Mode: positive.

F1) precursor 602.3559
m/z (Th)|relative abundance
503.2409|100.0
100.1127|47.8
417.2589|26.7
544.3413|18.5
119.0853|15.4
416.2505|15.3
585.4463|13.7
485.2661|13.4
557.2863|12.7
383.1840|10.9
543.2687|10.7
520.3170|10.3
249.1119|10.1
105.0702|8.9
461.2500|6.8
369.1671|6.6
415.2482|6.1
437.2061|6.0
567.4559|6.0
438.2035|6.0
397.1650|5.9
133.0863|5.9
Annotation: Fragments with one fitting formula: 133.0863 C6H13O3+, 119.0853 C9H11+, 105.0702 C8H9+, 100.1127 C6H14N+. Retention 99 s.

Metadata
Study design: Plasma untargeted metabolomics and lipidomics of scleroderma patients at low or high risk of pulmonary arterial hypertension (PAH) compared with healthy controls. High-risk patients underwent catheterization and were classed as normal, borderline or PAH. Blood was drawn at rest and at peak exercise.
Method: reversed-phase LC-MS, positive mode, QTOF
Run type: pooled QC
Dataset: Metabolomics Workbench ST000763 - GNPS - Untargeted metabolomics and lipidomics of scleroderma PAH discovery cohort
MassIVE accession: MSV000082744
